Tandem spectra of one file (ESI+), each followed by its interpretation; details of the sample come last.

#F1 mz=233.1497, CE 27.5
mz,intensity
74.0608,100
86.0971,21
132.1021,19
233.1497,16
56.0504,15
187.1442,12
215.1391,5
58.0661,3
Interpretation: C10H21N2O4+; most likely C10H20N2O4 as [M+H]+. No structure assigned. Confidence 0.99.
Peak formulas, by exact mass: 56.0504 C3H6N+ (C7H15NO4 lost) | 74.0608 C3H8NO+ (C7H13NO3 lost) | 86.0971 C5H12N+ (C5H9NO4 lost) | 132.1021 C6H14NO2+ (C4H7NO2 lost) | 187.1442 C9H19N2O2+ (CH2O2 lost) | 215.1391 C10H19N2O3+ (H2O lost) | 233.1497 precursor
Candidates for C10H20N2O4 [M+H]+, with the chance of each: Threonylleucine, CC(C)CC(NC(=O)C(N)C(C)O)C(=O)O (0.30) | Thr-Ile, CCC(C)C(NC(=O)C(N)C(C)O)C(=O)O (0.10) | none of these (0.60)

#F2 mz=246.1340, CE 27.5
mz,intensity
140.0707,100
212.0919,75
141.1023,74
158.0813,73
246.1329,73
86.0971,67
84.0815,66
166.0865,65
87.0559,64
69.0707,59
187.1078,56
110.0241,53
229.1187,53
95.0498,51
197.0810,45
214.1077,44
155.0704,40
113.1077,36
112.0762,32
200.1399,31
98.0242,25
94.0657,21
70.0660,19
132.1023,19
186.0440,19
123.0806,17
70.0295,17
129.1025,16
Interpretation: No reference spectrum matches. No formula scored well. Neutral losses: CH4O to 214.1077, C3H9NO2 to 155.0704, C6H10O5 to 84.0815. Fragments with one fitting formula: 158.0813 C7H12NO3+, 155.0704 C8H11O3+, 141.1023 C7H13N2O+, 140.0707 C7H10NO2+, 132.1023 C6H14NO2+, 129.1025 C6H13N2O+, 123.0806 C8H11O+, 113.1077 C6H13N2+, 112.0762 C6H10NO+, 98.0242 C4H4NO2+, 95.0498 C6H7O+, 94.0657 C6H8N+, 87.0559 C3H7N2O+, 86.0971 C5H12N+, 84.0815 C5H10N+.

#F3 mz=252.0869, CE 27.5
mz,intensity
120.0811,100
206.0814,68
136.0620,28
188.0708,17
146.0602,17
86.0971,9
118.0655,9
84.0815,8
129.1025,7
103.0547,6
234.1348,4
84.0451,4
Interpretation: Likely n-carboxyacetyl-d-phenylalanine, O=C(O)CC(=O)NC(Cc1ccccc1)C(=O)O (C12H13NO5, [M+H]+). Confidence 0.73.
Peak formulas, by exact mass: 84.0815 C5H10N+ (C7H4O5 lost) | 103.0547 C8H7+ (C4H7NO5 lost) | 118.0655 C8H8N+ (C4H6O5 lost) | 120.0811 C8H10N+ phenylalanine immonium | 146.0602 C9H8NO+ (C3H6O4 lost) | 188.0708 C11H10NO2+ (CH2O2 + H2O lost) | 206.0814 C11H12NO3+ (CH2O2 lost)
Candidates for C12H13NO5 [M+H]+, with the chance of each: n-carboxyacetyl-d-phenylalanine, O=C(O)CC(=O)NC(Cc1ccccc1)C(=O)O (0.73) | none of these (0.27)

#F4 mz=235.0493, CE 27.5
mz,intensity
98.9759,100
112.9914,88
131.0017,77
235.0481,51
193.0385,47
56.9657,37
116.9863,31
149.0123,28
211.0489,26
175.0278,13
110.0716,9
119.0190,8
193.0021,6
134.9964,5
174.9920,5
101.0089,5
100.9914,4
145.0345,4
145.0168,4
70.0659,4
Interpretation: Reads as calcium adduct ion (CaC7H15O6+). Confidence 0.90.

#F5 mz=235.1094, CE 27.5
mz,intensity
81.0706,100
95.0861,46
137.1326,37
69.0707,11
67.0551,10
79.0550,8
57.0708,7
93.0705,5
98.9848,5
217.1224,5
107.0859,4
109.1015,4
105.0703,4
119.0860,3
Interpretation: Tentative composition C10H20O4P+. Confidence 0.71.
Peak formulas, by exact mass: 57.0708 C4H9+ (C6H11O4P lost) | 67.0551 C5H7+ (C5H13O4P lost) | 69.0707 C5H9+ (C5H11O4P lost) | 79.0550 C6H7+ (C4H13O4P lost) | 81.0706 C6H9+ (C4H11O4P lost) | 93.0705 C7H9+ (C3H11O4P lost) | 95.0861 C7H11+ (C3H9O4P lost) | 98.9848 H4O4P+ (C10H16 lost) | 107.0859 C8H11+ (C2H9O4P lost) | 109.1015 C8H13+ (C2H7O4P lost) | 137.1326 C10H17+ (H3PO4 lost)

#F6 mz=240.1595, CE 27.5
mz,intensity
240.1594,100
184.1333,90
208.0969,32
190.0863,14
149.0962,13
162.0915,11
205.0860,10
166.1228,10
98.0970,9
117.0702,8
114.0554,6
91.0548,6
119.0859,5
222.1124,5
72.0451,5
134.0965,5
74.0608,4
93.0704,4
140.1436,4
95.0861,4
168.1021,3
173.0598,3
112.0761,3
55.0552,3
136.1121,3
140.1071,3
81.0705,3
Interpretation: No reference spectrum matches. No formula scored well. Neutral losses: C3H9NO2 to 149.0962. Fragments with one fitting formula: 166.1228 C10H16NO+, 149.0962 C10H13O+, 134.0965 C9H12N+, 119.0859 C9H11+, 114.0554 C5H8NO2+, 98.0970 C6H12N+, 91.0548 C7H7+, 72.0451 C3H6NO+.

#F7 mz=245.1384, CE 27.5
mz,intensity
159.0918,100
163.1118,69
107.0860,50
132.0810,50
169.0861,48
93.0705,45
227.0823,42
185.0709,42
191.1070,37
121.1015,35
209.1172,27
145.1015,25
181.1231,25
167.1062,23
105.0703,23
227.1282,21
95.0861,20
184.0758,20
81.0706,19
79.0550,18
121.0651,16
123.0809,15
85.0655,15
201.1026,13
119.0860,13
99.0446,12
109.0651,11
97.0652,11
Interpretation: The ion is C12H21O5+. Confidence 0.96.
Peak formulas, by exact mass: 79.0550 C6H7+ (C6H14O5 lost) | 81.0706 C6H9+ (C6H12O5 lost) | 85.0655 C5H9O+ (C7H12O4 lost) | 93.0705 C7H9+ (C5H12O5 lost) | 95.0861 C7H11+ (C5H10O5 lost) | 97.0652 C6H9O+ (C6H12O4 lost) | 99.0446 C5H7O2+ (C7H14O3 lost) | 105.0703 C8H9+ (C4H12O5 lost) | 107.0860 C8H11+ (C4H10O5 lost) | 109.0651 C7H9O+ (C5H12O4 lost) | 119.0860 C9H11+ (C3H10O5 lost) | 121.0651 C8H9O+ (C4H12O4 lost) | 121.1015 C9H13+ (C3H8O5 lost) | 123.0809 C8H11O+ (C4H10O4 lost) | 145.1015 C11H13+ (CH8O5 lost) | 163.1118 C11H15O+ (CH6O4 lost) | 169.0861 C9H13O3+ (C3H8O2 lost) | 181.1231 C11H17O2+ (CH2O2 + H2O lost) | 191.1070 C12H15O2+ (3 H2O lost) | 209.1172 C12H17O3+ (2 H2O lost) | 227.1282 C12H19O4+ (H2O lost)

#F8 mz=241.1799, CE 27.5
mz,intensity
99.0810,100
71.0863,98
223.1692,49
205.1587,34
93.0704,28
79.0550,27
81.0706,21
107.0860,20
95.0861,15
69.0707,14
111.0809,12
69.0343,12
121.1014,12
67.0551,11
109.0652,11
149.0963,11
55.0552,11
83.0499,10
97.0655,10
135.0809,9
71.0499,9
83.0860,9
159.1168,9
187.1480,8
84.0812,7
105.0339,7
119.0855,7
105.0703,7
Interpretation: Tentatively the lipid FA 14:2;O (C14H24O3, [M+H]+). Confidence 0.56.
Peak formulas, by exact mass: 55.0552 C4H7+ (C10H18O3 lost) | 67.0551 C5H7+ (C9H18O3 lost) | 69.0343 C4H5O+ (C10H20O2 lost) | 69.0707 C5H9+ (C9H16O3 lost) | 71.0499 C4H7O+ (C10H18O2 lost) | 71.0863 C5H11+ (C9H14O3 lost) | 79.0550 C6H7+ (C8H18O3 lost) | 81.0706 C6H9+ (C8H16O3 lost) | 83.0499 C5H7O+ (C9H18O2 lost) | 83.0860 C6H11+ (C8H14O3 lost) | 93.0704 C7H9+ (C7H16O3 lost) | 95.0861 C7H11+ (C7H14O3 lost) | 97.0655 C6H9O+ (C8H16O2 lost) | 99.0810 C6H11O+ (C8H14O2 lost) | 105.0339 C7H5O+ (C7H20O2 lost) | 105.0703 C8H9+ (C6H16O3 lost) | 107.0860 C8H11+ (C6H14O3 lost) | 109.0652 C7H9O+ (C7H16O2 lost) | 111.0809 C7H11O+ (C7H14O2 lost) | 119.0855 C9H11+ (C5H14O3 lost) | 121.1014 C9H13+ (C5H12O3 lost) | 159.1168 C12H15+ (C2H10O3 lost) | 187.1480 C14H19+ (3 H2O lost) | 205.1587 C14H21O+ (2 H2O lost) | 223.1692 C14H23O2+ (H2O lost)

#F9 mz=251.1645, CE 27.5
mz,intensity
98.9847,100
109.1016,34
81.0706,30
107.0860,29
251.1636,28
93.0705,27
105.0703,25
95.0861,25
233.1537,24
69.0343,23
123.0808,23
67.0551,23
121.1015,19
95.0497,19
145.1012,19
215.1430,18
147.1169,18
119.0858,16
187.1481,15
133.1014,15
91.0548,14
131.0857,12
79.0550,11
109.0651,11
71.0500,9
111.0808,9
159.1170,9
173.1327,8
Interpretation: The ion is C15H23O3+. Confidence 1.00.
Peak formulas, by exact mass: 67.0551 C5H7+ (C10H16O3 lost) | 69.0343 C4H5O+ (C11H18O2 lost) | 71.0500 C4H7O+ (C11H16O2 lost) | 79.0550 C6H7+ (C9H16O3 lost) | 81.0706 C6H9+ (C9H14O3 lost) | 91.0548 C7H7+ (C8H16O3 lost) | 93.0705 C7H9+ (C8H14O3 lost) | 95.0497 C6H7O+ (C9H16O2 lost) | 95.0861 C7H11+ (C8H12O3 lost) | 105.0703 C8H9+ (C7H14O3 lost) | 107.0860 C8H11+ (C7H12O3 lost) | 109.0651 C7H9O+ (C8H14O2 lost) | 109.1016 C8H13+ (C7H10O3 lost) | 111.0808 C7H11O+ (C8H12O2 lost) | 119.0858 C9H11+ (C6H12O3 lost) | 121.1015 C9H13+ (C6H10O3 lost) | 123.0808 C8H11O+ (C7H12O2 lost) | 131.0857 C10H11+ (C5H12O3 lost) | 133.1014 C10H13+ (C5H10O3 lost) | 145.1012 C11H13+ (C4H10O3 lost) | 147.1169 C11H15+ (C4H8O3 lost) | 159.1170 C12H15+ (C3H8O3 lost) | 173.1327 C13H17+ (C2H6O3 lost) | 187.1481 C14H19+ (CH2O2 + H2O lost) | 215.1430 C15H19O+ (2 H2O lost) | 233.1537 C15H21O2+ (H2O lost) | 251.1636 precursor

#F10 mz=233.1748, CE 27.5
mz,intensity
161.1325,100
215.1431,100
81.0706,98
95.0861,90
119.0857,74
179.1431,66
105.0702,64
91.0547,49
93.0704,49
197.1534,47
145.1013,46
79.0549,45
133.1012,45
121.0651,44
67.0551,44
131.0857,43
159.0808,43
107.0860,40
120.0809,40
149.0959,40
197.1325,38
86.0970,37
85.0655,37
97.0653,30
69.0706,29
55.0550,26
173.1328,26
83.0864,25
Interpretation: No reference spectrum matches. No formula scored well. Neutral losses: 2 H2O to 197.1534, 3 H2O to 179.1431. Fragments with one fitting formula: 120.0809 C8H10N+, 86.0970 C5H12N+, 85.0655 C5H9O+, 69.0706 C5H9+.

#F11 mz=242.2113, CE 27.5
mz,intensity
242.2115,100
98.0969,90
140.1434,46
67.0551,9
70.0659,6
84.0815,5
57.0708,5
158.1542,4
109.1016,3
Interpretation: C14H28NO2+; most likely C14H27NO2 as [M+H]+. No structure assigned. Confidence 0.87.
Peak formulas, by exact mass: 57.0708 C4H9+ (C10H19NO2 lost) | 67.0551 C5H7+ (C9H21NO2 lost) | 70.0659 C4H8N+ (C10H20O2 lost) | 84.0815 C5H10N+ (C9H18O2 lost) | 98.0969 C6H12N+ (C8H16O2 lost) | 140.1434 C9H18N+ (C5H10O2 lost) | 158.1542 C9H20NO+ (C5H8O lost) | 242.2115 precursor

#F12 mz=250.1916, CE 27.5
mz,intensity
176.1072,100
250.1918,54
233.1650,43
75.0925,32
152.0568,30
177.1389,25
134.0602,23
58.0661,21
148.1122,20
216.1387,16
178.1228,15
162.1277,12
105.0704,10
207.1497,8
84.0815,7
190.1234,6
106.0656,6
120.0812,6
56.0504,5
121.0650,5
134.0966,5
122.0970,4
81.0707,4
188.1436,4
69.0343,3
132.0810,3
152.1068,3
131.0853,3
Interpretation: C14H24N3O+; most likely C14H23N3O as [M+H]+. No structure assigned. Confidence 0.85.
Peak formulas, by exact mass: 56.0504 C3H6N+ (C11H18N2O lost) | 58.0661 C3H8N+ (C11H16N2O lost) | 75.0925 C3H11N2+ (C11H13NO lost) | 81.0707 C6H9+ (C8H15N3O lost) | 84.0815 C5H10N+ (C9H14N2O lost) | 105.0704 C8H9+ (C6H15N3O lost) | 106.0656 C7H8N+ (C7H16N2O lost) | 120.0812 C8H10N+ (C6H14N2O lost) | 121.0650 C8H9O+ (C6H15N3 lost) | 122.0970 C8H12N+ (C6H12N2O lost) | 134.0602 C8H8NO+ (C6H16N2 lost) | 134.0966 C9H12N+ (C5H12N2O lost) | 148.1122 C10H14N+ (C4H10N2O lost) | 162.1277 C11H16N+ (C3H8N2O lost) | 176.1072 C11H14NO+ (C3H10N2 lost) | 177.1389 C11H17N2+ (C3H7NO lost) | 178.1228 C11H16NO+ (C3H8N2 lost) | 190.1234 C12H16NO+ (C2H8N2 lost) | 207.1497 C12H19N2O+ (C2H5N lost) | 233.1650 C14H21N2O+ (NH3 lost) | 250.1918 precursor

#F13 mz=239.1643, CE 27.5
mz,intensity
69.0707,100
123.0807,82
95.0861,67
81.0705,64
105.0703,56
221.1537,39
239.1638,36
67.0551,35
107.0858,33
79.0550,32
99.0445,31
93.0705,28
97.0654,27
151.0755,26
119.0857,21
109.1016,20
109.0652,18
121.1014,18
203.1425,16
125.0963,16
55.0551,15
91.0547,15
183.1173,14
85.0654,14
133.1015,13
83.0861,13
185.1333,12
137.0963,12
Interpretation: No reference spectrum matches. No formula scored well. Neutral losses: H2O to 221.1537, 3 H2O to 185.1333. Fragments with one fitting formula: 137.0963 C9H13O+, 133.1015 C10H13+, 125.0963 C8H13O+, 123.0807 C8H11O+, 121.1014 C9H13+, 119.0857 C9H11+, 109.1016 C8H13+, 109.0652 C7H9O+, 107.0858 C8H11+, 105.0703 C8H9+, 99.0445 C5H7O2+, 97.0654 C6H9O+, 95.0861 C7H11+, 93.0705 C7H9+, 91.0547 C7H7+, 85.0654 C5H9O+, 83.0861 C6H11+, 81.0705 C6H9+, 79.0550 C6H7+.

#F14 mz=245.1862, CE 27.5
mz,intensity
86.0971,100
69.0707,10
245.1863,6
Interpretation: Tentatively H-Leu-Ile-OH, CCC(C)C(NC(=O)C(N)CC(C)C)C(=O)O or a related isomer (C12H24N2O3, [M+H]+). Class: Carboxylic acids and derivatives. Confidence 0.52.
Peak formulas, by exact mass: 69.0707 C5H9+ (C7H16N2O3 lost) | 86.0971 C5H12N+ (C7H13NO3 lost) | 245.1863 precursor
Candidates for C12H24N2O3 [M+H]+, with the chance of each: Isoleucylisoleucine, CCC(C)C(N)C(=O)NC(C(=O)O)C(C)CC (0.06) | Leucylleucine, CC(C)CC(N)C(=O)NC(CC(C)C)C(=O)O (0.05) | H-Leu-Ile-OH, CCC(C)C(NC(=O)C(N)CC(C)C)C(=O)O (0.05) | H-Ile-Leu-OH, CCC(C)C(N)C(=O)NC(CC(C)C)C(=O)O (0.04) | none of these (0.80)

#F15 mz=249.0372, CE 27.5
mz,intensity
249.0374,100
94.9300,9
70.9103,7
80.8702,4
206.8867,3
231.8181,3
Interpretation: Likely inorganic or metal-containing ion. Confidence 0.65.

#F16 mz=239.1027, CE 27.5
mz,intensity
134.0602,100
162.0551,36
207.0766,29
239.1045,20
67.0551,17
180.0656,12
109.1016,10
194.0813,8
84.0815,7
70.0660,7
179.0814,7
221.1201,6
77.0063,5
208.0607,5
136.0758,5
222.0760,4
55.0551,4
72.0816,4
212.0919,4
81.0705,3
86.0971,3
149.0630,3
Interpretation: C11H15N2O4+; most likely C11H14N2O4 as [M+H]+. No structure assigned. Confidence 0.85.
Peak formulas, by exact mass: 67.0551 C5H7+ (C6H8N2O4 lost) | 70.0660 C4H8N+ (C7H7NO4 lost) | 84.0815 C5H10N+ (C6H5NO4 lost) | 109.1016 C8H13+ (C3H2N2O4 lost) | 134.0602 C8H8NO+ (C3H7NO3 lost) | 136.0758 C8H10NO+ (C3H5NO3 lost) | 162.0551 C9H8NO2+ (C2H7NO2 lost) | 179.0814 C9H11N2O2+ (C2H4O2 lost) | 180.0656 C9H10NO3+ (C2H5NO lost) | 194.0813 C10H12NO3+ (CH3NO lost) | 207.0766 C10H11N2O3+ (CH4O lost) | 208.0607 C10H10NO4+ (CH5N lost) | 222.0760 C11H12NO4+ (NH3 lost) | 239.1045 precursor
Candidates for C11H14N2O4 [M+H]+, with the chance of each: Gly-Tyr, NCC(=O)NC(Cc1ccc(O)cc1)C(=O)O (0.14) | none of these (0.86)

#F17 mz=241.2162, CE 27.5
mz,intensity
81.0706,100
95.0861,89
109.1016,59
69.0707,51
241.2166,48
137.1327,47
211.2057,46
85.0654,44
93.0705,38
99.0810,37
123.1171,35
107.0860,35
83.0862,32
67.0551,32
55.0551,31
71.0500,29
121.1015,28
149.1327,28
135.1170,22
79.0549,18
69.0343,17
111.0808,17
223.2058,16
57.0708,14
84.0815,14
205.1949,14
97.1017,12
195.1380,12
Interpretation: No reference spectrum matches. No formula scored well. Neutral losses: H2O to 223.2058, CH2O to 211.2057, 2 H2O to 205.1949. Fragments with one fitting formula: 137.1327 C10H17+, 123.1171 C9H15+, 111.0808 C7H11O+, 109.1016 C8H13+, 99.0810 C6H11O+, 97.1017 C7H13+, 95.0861 C7H11+, 85.0654 C5H9O+, 83.0862 C6H11+, 81.0706 C6H9+.

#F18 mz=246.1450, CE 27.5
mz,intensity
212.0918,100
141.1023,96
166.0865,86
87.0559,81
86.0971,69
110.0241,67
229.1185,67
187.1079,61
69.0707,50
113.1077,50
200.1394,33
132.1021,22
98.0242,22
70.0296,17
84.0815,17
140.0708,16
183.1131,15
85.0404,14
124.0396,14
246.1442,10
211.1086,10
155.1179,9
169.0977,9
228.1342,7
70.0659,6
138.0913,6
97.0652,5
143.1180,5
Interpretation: C10H20N3O4+; most likely C10H19N3O4 as [M+H]+. No structure assigned. Class: Carboxylic acids and derivatives. Confidence 1.00.
Peak formulas, by exact mass: 69.0707 C5H9+ (C5H11N3O4 lost) | 70.0296 C3H4NO+ (C7H16N2O3 lost) | 70.0659 C4H8N+ (C6H12N2O4 lost) | 84.0815 C5H10N+ (C5H10N2O4 lost) | 85.0404 C3H5N2O+ (C7H15NO3 lost) | 86.0971 C5H12N+ (C5H8N2O4 lost) | 87.0559 C3H7N2O+ (C7H13NO3 lost) | 97.0652 C6H9O+ (C4H11N3O3 lost) | 98.0242 C4H4NO2+ (C6H16N2O2 lost) | 110.0241 C5H4NO2+ (C5H16N2O2 lost) | 113.1077 C6H13N2+ (C4H7NO4 lost) | 124.0396 C6H6NO2+ (C4H14N2O2 lost) | 132.1021 C6H14NO2+ (C4H6N2O2 lost) | 138.0913 C8H12NO+ (C2H8N2O3 lost) | 140.0708 C7H10NO2+ (C3H10N2O2 lost) | 141.1023 C7H13N2O+ (C3H7NO3 lost) | 143.1180 C7H15N2O+ (C3H5NO3 lost) | 155.1179 C8H15N2O+ (C2H5NO3 lost) | 166.0865 C9H12NO2+ (CH8N2O2 lost) | 169.0977 C8H13N2O2+ (C2H7NO2 lost) | 183.1131 C9H15N2O2+ (CH5NO2 lost) | 187.1079 C8H15N2O3+ (C2H5NO lost) | 200.1394 C9H18N3O2+ (CH2O2 lost) | 211.1086 C10H15N2O3+ (H2O + NH3 lost) | 228.1342 C10H18N3O3+ (H2O lost) | 229.1185 C10H17N2O4+ (NH3 lost) | 246.1442 precursor
Candidates for C10H19N3O4 [M+H]+, with the chance of each: Asparaginyl-Isoleucine, CCC(C)C(NC(=O)C(N)CC(N)=O)C(=O)O (0.18) | Asn-Leu, CC(C)CC(NC(=O)C(N)CC(N)=O)C(=O)O (0.04) | none of these (0.78)

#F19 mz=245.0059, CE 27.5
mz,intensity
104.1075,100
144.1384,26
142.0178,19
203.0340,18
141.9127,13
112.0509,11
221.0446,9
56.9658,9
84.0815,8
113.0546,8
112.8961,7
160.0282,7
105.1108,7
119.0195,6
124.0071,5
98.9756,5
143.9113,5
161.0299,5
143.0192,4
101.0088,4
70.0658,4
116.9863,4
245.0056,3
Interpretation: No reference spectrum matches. No formula scored well. Fragments with one fitting formula: 112.0509 C4H6N3O+.

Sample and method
Source given for the study: Sedum alfredii
MS platform: Q Exactive
Title: Reference metabolome of Sedum alfredii, several tissues, redundant spectra removed
